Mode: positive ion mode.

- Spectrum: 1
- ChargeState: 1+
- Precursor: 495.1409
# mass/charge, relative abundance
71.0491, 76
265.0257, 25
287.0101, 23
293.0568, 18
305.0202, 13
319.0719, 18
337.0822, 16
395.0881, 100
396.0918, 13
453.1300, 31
Mass differences fit C2H2O to 453.1300. Fragments with one fitting formula: 71.0491 C4H7O+. Eluted at 4.8 min.

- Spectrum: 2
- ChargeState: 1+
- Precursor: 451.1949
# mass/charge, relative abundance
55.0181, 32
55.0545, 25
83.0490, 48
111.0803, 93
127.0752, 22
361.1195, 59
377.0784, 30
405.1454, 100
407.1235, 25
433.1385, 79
Fragments with one fitting formula: 127.0752 C7H11O2+, 111.0803 C7H11O+, 83.0490 C5H7O+, 55.0545 C4H7+, 55.0181 C3H3O+. Eluted at 4.8 min.

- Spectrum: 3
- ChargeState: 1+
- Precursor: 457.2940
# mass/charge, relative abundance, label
111.0803, 100, C7H11O+
121.1009, 41, C9H13+
123.1166, 73, C9H15+
139.1115, 36, C9H15O+
239.1428, 37, C17H19O+
316.1535, 54, 
340.1535, 44, 
402.1539, 48, 
439.2831, 46, C28H39O4+ loss of H2O
440.2047, 37, 
Best ion formula, uncertain: C28H41O5+. (p = 0.84). Eluted at 4.8 min.

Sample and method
Sample origin: Alternaria
Acquired on: Q Exactive
Study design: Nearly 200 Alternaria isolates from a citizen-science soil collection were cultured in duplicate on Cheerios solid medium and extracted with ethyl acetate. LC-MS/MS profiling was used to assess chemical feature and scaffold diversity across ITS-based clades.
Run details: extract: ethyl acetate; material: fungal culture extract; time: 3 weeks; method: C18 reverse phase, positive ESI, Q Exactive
Data set: Chemical and Genetic Fungal Diversity
